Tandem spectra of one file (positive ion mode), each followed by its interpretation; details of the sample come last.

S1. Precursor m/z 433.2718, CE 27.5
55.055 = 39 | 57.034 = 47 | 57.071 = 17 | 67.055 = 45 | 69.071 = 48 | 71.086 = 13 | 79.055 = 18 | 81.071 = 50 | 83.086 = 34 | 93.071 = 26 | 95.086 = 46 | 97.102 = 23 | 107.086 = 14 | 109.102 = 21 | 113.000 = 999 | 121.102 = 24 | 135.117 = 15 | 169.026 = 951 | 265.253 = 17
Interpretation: C22H42O6P+; most likely C22H41O6P as [M+H]+. No structure assigned. Confidence 0.85.
Structure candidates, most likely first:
0.26 CCCCCCCCC=CCCCCCCCC(=O)OCC1COP(=O)(OC)O1 as [M+H]+
0.09 CCCCCC=CCC=CCCCCCCC=COCC(O)COP(=O)(O)OC as [M+H]+ (in silico)
0.03 CCCCCCCCC=CCCCCCCCC(=O)OCC(O)COP(=O)(O)OC as [M+H-H2O]+
0.62 other
Annotated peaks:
169.026 C4H10O5P+
113.000 CH6O4P+
95.086 C7H11+
81.071 C6H9+
69.071 C5H9+
67.055 C5H7+
57.034 C3H5O+

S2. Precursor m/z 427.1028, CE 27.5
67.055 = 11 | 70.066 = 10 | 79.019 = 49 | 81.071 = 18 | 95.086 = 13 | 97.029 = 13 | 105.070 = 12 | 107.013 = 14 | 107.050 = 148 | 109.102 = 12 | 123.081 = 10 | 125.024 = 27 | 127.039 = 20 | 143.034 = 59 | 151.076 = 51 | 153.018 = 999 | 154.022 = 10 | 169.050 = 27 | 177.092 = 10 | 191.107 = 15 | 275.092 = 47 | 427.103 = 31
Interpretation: C22H19O9+; most likely C22H18O9 as [M+H]+. No structure assigned. Confidence 0.81.
Annotated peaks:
427.103 C22H19O9+ precursor
275.092 C15H15O5+
153.018 C7H5O4+
151.076 C9H11O2+
143.034 C6H7O4+
107.050 C7H7O+
79.019 C5H3O+

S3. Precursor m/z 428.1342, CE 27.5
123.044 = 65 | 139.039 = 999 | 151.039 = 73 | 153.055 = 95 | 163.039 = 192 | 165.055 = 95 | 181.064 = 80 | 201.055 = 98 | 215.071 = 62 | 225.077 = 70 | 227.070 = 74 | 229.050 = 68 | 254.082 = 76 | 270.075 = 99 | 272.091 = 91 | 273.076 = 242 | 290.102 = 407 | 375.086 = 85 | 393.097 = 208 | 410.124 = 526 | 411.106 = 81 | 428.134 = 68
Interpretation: C22H22NO8+; most likely C22H21NO8 as [M+H]+. No structure assigned. Confidence 0.89.
Annotated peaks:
428.134 C22H22NO8+ precursor
410.124 C22H20NO7+ (loss of H2O)
393.097 C22H17O7+ (loss of H2O + NH3)
375.086 C22H15O6+ (loss of 2 H2O + NH3)
290.102 C15H16NO5+
273.076 C15H13O5+
254.082 C15H12NO3+
229.050 C13H9O4+
227.070 C14H11O3+
215.071 C13H11O3+
201.055 C12H9O3+
181.064 C13H9O+
165.055 C9H9O3+
163.039 C9H7O3+
153.055 C8H9O3+
151.039 C8H7O3+
139.039 C7H7O3+
123.044 C7H7O2+

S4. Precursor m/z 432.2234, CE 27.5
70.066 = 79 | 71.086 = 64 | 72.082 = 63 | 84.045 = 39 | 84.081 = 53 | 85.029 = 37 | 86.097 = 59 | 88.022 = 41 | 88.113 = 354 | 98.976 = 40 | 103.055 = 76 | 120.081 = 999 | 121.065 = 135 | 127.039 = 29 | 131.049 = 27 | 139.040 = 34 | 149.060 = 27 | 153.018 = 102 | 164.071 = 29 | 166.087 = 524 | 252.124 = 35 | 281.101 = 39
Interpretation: Best ion formula, uncertain: C21H30N5O5+. The call may need more than this one scan. Confidence 0.55.
Annotated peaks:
166.087 C9H12NO2+
153.018 C7H5O4+
121.065 C8H9O+
120.081 C8H10N+
103.055 C8H7+
88.113 C5H14N+
86.097 C5H12N+
84.081 C5H10N+
72.082 C4H10N+
71.086 C5H11+
70.066 C4H8N+

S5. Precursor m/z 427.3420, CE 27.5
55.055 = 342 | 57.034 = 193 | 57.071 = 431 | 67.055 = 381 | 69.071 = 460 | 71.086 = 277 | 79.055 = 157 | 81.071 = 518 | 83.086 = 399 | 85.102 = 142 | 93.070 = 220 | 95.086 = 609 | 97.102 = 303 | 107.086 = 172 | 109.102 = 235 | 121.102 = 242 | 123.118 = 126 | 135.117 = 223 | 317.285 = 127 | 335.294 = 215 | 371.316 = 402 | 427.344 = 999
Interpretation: Best ion formula, uncertain: C25H47O5+.
Annotated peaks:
427.344 C25H47O5+ precursor
371.316 C22H43O4+ (loss of C3H4O)
335.294 C22H39O2+ (loss of C3H8O3)
317.285 C22H37O+
135.117 C10H15+
123.118 C9H15+
121.102 C9H13+
109.102 C8H13+
107.086 C8H11+
97.102 C7H13+
95.086 C7H11+
93.070 C7H9+
85.102 C6H13+
83.086 C6H11+
81.071 C6H9+
79.055 C6H7+
71.086 C5H11+
69.071 C5H9+
67.055 C5H7+
57.071 C4H9+
57.034 C3H5O+
55.055 C4H7+

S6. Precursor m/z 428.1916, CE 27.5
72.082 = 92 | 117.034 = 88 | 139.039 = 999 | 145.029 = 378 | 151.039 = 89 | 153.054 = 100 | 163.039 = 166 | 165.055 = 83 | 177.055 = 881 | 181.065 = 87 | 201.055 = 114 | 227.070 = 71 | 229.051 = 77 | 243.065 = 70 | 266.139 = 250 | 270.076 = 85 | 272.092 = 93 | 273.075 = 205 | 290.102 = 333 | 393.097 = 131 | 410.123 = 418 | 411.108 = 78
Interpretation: Best ion formula, uncertain: C20H30NO9+. Confidence 0.81.
Annotated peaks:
266.139 C14H20NO4+
229.051 C13H9O4+
227.070 C14H11O3+
201.055 C12H9O3+
181.065 C13H9O+
177.055 C10H9O3+
165.055 C9H9O3+
163.039 C9H7O3+
153.054 C8H9O3+
151.039 C8H7O3+
145.029 C9H5O2+
139.039 C7H7O3+
117.034 C8H5O+

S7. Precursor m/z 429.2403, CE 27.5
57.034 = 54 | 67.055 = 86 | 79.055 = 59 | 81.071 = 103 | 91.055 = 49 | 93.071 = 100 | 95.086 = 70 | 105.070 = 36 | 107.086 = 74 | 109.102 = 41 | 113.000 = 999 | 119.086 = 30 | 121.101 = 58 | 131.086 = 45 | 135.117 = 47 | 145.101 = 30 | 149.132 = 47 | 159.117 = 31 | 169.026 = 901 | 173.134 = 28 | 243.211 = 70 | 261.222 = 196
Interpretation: Formula candidates: C22H38O6P+ (83% of fragment height); C27H34NaO3+ (83% of fragment height). Top candidate: [M+H]+ of C22H37O6P. Assuming C22H38O6P+: fragments: 261.222 C18H29O+, 243.211 C18H27+, 169.026 C4H10O5P+, 149.132 C11H17+, 135.117 C10H15+, 131.086 C10H11+, 121.101 C9H13+, 113.000 CH6O4P+, 109.102 C8H13+, 107.086 C8H11+, 95.086 C7H11+, 93.071 C7H9+, 91.055 C7H7+, 81.071 C6H9+, 79.055 C6H7+, 67.055 C5H7+, 57.034 C3H5O+. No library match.

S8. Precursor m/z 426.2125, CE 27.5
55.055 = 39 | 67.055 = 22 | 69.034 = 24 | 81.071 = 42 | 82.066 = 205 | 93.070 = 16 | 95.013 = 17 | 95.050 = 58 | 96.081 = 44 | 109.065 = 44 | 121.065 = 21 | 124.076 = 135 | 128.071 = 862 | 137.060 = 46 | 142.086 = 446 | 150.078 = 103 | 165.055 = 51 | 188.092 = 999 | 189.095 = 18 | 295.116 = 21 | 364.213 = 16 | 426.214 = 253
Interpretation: Best ion formula, uncertain: C21H32NO8+. Confidence 0.51.
Annotated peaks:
426.214 C21H32NO8+ precursor
188.092 C8H14NO4+
165.055 C9H9O3+
142.086 C7H12NO2+
137.060 C8H9O2+
128.071 C6H10NO2+
124.076 C7H10NO+
109.065 C7H9O+
96.081 C6H10N+
95.050 C6H7O+
82.066 C5H8N+
81.071 C6H9+

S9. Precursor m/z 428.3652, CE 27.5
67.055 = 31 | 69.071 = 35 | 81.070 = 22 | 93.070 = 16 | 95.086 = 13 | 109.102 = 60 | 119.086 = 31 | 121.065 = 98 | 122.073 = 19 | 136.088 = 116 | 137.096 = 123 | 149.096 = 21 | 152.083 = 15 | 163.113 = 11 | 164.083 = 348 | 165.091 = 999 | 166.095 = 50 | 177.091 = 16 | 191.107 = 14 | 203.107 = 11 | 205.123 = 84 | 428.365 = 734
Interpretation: Fragments with one fitting formula: 137.096 C9H13O+, 121.065 C8H9O+, 109.102 C8H13+. Formula: undetermined. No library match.

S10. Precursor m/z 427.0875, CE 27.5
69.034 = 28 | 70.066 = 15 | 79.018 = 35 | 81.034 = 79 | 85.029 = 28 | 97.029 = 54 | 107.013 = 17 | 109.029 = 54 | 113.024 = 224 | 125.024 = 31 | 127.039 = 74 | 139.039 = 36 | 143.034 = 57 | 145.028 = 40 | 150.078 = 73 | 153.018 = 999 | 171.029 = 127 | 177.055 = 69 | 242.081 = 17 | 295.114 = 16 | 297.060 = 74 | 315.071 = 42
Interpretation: [M+H]+ of C18H18O12; a weak lead is O=C(OCC1OC(Oc2coccc2=O)C(O)C(O)C1O)c1cc(O)c(O)c(O)c1 or something close to it. Confidence 0.67.
Structure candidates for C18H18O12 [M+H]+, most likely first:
0.67 O=C(OCC1OC(Oc2coccc2=O)C(O)C(O)C1O)c1cc(O)c(O)c(O)c1
0.33 other
Annotated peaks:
315.071 C13H15O9+
297.060 C13H13O8+
177.055 C10H9O3+
171.029 C7H7O5+
153.018 C7H5O4+
145.028 C9H5O2+
143.034 C6H7O4+
127.039 C6H7O3+
113.024 C5H5O3+
109.029 C6H5O2+
97.029 C5H5O2+
81.034 C5H5O+

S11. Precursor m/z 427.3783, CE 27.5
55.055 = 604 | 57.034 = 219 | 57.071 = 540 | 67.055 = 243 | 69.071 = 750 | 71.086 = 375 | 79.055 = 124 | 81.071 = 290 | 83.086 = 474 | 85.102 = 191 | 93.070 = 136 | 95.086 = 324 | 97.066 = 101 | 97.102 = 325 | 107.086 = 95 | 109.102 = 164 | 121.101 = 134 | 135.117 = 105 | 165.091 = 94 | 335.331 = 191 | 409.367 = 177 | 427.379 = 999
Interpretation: Tentatively the lipid MG 23:0;O (C26H52O5, [M+H-H2O]+). Confidence 0.60.
Annotated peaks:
427.379 C26H51O4+ precursor
409.367 C26H49O3+ (loss of H2O)
335.331 C23H43O+ (loss of C3H8O3)
165.091 C10H13O2+
135.117 C10H15+
121.101 C9H13+
109.102 C8H13+
107.086 C8H11+
97.102 C7H13+
97.066 C6H9O+
95.086 C7H11+
93.070 C7H9+
85.102 C6H13+
83.086 C6H11+
81.071 C6H9+
79.055 C6H7+
71.086 C5H11+
69.071 C5H9+
67.055 C5H7+
57.071 C4H9+
57.034 C3H5O+
55.055 C4H7+

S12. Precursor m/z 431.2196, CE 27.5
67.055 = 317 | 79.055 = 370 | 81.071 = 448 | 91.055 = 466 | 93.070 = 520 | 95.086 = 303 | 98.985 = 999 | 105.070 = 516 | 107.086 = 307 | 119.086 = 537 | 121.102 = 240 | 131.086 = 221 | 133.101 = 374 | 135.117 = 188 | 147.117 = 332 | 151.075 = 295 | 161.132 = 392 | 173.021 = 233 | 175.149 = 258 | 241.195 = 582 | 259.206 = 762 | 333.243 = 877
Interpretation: Likely the lipid LPA 18:4 (C21H35O7P, [M+H]+). Confidence 0.80.
Annotated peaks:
333.243 C21H33O3+ (loss of H3PO4)
259.206 C18H27O+
241.195 C18H25+
175.149 C13H19+
173.021 C3H10O6P+
161.132 C12H17+
151.075 C9H11O2+
147.117 C11H15+
135.117 C10H15+
133.101 C10H13+
131.086 C10H11+
121.102 C9H13+
119.086 C9H11+
107.086 C8H11+
105.070 C8H9+
98.985 H4O4P+
95.086 C7H11+
93.070 C7H9+
91.055 C7H7+
81.071 C6H9+
79.055 C6H7+
67.055 C5H7+

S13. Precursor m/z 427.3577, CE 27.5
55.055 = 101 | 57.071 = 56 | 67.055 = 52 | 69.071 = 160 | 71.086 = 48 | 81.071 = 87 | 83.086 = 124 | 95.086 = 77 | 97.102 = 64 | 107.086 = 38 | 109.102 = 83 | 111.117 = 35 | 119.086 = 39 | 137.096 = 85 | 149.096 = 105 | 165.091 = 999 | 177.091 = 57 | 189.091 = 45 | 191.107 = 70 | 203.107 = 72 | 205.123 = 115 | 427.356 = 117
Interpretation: C29H47O2+; most likely C29H46O2 as [M+H]+. No structure assigned. Likely class: Prenol lipids. Confidence 0.84.
Structure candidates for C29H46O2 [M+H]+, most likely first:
0.49 CC(C)=CCCC(C)=CCCC(C)CCCC1(C)CCc2c(C)c(O)c(C)c(C)c2O1
0.51 other
Annotated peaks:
427.356 C29H47O2+ precursor
205.123 C13H17O2+
203.107 C13H15O2+
191.107 C12H15O2+
189.091 C12H13O2+
177.091 C11H13O2+
165.091 C10H13O2+
149.096 C10H13O+
137.096 C9H13O+
109.102 C8H13+
97.102 C7H13+
95.086 C7H11+
83.086 C6H11+
81.071 C6H9+
71.086 C5H11+
69.071 C5H9+
67.055 C5H7+
57.071 C4H9+
55.055 C4H7+

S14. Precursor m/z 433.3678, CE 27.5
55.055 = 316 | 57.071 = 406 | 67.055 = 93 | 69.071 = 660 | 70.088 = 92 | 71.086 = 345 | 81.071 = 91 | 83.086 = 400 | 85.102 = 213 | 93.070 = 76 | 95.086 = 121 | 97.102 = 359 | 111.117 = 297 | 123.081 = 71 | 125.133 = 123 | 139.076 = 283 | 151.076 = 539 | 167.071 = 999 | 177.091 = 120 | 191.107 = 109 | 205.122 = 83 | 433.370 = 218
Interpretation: Fragments with one fitting formula: 167.071 C9H11O3+, 151.076 C9H11O2+, 139.076 C8H11O2+, 125.133 C9H17+, 123.081 C8H11O+, 111.117 C8H15+, 93.070 C7H9+, 85.102 C6H13+. Formula: undetermined. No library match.

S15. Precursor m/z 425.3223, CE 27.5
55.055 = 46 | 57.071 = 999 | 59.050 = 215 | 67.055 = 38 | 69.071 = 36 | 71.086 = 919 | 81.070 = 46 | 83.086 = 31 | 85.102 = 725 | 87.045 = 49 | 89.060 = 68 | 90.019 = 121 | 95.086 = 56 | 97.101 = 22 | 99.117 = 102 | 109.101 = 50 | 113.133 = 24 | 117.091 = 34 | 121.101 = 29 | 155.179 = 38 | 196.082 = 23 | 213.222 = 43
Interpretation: Fragments with one fitting formula: 99.117 C7H15+, 95.086 C7H11+, 89.060 C4H9O2+. Formula: undetermined. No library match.

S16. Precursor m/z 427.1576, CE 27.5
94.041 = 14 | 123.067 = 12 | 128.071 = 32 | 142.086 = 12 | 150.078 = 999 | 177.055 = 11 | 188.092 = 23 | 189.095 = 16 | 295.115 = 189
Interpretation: [M+H]+ of C16H22N6O8; best candidate, uncertain: CC(O)C(NC(=O)N(C)c1ncnc2c1ncn2C1OC(CO)C(O)C1O)C(=O)O. Likely class: Purine nucleosides. Confidence 0.51.
Structure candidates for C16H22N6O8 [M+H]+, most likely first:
0.51 CC(O)C(NC(=O)N(C)c1ncnc2c1ncn2C1OC(CO)C(O)C1O)C(=O)O
0.49 other
Annotated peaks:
295.115 C11H15N6O4+
150.078 C6H8N5+

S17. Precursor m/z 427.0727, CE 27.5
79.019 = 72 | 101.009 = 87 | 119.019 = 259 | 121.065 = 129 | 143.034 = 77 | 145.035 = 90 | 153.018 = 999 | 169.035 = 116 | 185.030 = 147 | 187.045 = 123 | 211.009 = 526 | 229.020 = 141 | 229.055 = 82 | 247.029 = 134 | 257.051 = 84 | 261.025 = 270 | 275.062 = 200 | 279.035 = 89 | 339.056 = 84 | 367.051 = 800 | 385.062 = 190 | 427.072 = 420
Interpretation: Neutral losses: C2H2O to 385.062, C2H4O2 to 367.051. Formula candidates: C14H19O15+ (83% of fragment height). Assuming C14H19O15+: main product ions: 385.062 C12H17O14+, 367.051 C12H15O13+, 339.056 C11H15O12+, 279.035 C9H11O10+, 275.062 C7H15O11+, 261.025 C9H9O9+, 257.051 C7H13O10+, 229.055 C6H13O9+, 229.020 C5H9O10+, 211.009 C5H7O9+, 187.045 C4H11O8+, 185.030 C4H9O8+, 169.035 C4H9O7+, 153.018 C7H5O4+, 143.034 C6H7O4+, 121.065 C8H9O+, 79.019 C5H3O+. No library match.

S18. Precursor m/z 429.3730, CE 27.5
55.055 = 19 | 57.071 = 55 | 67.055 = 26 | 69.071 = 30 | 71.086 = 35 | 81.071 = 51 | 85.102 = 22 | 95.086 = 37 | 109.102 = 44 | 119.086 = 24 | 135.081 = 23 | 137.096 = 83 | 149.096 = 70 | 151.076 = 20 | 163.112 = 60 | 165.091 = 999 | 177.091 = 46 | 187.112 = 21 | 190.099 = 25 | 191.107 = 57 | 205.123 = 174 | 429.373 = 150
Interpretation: C29H49O2+; most likely C29H48O2 as [M+H]+. No structure assigned. Likely class: Prenol lipids. Confidence 0.71.
Structure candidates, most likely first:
0.15 Cc1c(C)c2c(c(C)c1O)CCC(C)(C=CCC(C)CCCC(C)CCCC(C)C)O2 as [M+H]+
0.06 Cc1c(C)c2c(c(C)c1O)CCC(C)(CCCC(C)CCCC(C)CCCC(C)(C)O)O2 as [M+H-H2O]+
0.03 Cc1c(C)c2c(c(C)c1O)CCC(C)(CCCC(C)CC(O)CC(C)CCCC(C)C)O2 as [M+H-H2O]+
0.76 other
Annotated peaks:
429.373 C29H49O2+ precursor
205.123 C13H17O2+
191.107 C12H15O2+
177.091 C11H13O2+
165.091 C10H13O2+
163.112 C11H15O+
149.096 C10H13O+
137.096 C9H13O+
109.102 C8H13+
81.071 C6H9+
57.071 C4H9+

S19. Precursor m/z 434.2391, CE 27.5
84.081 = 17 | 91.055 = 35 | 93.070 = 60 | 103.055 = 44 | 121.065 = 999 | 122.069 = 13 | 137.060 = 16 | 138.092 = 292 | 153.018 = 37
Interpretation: Formula candidates: C20H36NO9+ (91% of fragment height). Top candidate: [M+NH4]+ of C20H32O9. Assuming C20H36NO9+: assigned ions: 121.065 C8H9O+, 103.055 C8H7+, 93.070 C7H9+. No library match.

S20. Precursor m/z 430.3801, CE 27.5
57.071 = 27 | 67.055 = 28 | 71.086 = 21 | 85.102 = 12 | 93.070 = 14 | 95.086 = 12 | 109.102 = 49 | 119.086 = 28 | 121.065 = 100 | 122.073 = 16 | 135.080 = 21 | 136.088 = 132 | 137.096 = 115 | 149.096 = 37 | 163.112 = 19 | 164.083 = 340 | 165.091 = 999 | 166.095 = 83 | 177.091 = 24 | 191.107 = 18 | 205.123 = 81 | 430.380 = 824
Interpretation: Fragments with one fitting formula: 165.091 C10H13O2+, 137.096 C9H13O+, 121.065 C8H9O+. Formula: undetermined. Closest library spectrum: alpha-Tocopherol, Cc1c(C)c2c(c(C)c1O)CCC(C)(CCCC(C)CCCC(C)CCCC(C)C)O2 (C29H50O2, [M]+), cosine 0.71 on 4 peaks; too weak to name it.

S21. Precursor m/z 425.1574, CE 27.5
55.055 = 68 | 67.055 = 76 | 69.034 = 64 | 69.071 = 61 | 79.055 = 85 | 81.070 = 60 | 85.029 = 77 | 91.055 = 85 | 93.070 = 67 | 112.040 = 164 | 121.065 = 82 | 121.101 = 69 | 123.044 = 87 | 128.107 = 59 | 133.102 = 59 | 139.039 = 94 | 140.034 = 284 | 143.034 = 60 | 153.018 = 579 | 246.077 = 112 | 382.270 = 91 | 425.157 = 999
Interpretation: Best ion formula, uncertain: C22H26NaO7+. Confidence 0.60.
Annotated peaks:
425.157 C22H26NaO7+ precursor
153.018 C7H5O4+
143.034 C6H7O4+
139.039 C7H7O3+
133.102 C10H13+
123.044 C7H7O2+
121.101 C9H13+
121.065 C8H9O+
93.070 C7H9+
91.055 C7H7+
85.029 C4H5O2+
81.070 C6H9+
79.055 C6H7+
69.071 C5H9+
69.034 C4H5O+
67.055 C5H7+
55.055 C4H7+

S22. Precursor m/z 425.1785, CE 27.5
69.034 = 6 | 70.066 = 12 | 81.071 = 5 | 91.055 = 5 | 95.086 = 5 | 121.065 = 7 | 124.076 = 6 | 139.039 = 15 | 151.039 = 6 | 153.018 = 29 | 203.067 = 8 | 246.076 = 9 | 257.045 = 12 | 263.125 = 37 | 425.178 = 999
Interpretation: Neutral losses: C6H10O5 to 263.125. Fragments with one fitting formula: 139.039 C7H7O3+, 124.076 C7H10NO+, 121.065 C8H9O+, 95.086 C7H11+, 91.055 C7H7+, 69.034 C4H5O+. Formula: undetermined. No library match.

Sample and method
Species named by the depositors: Calliandra haematocephala
Acquired on: Q Exactive
Data set: Reference metabolome of Calliandra haematocephala, several tissues, redundant spectra removed
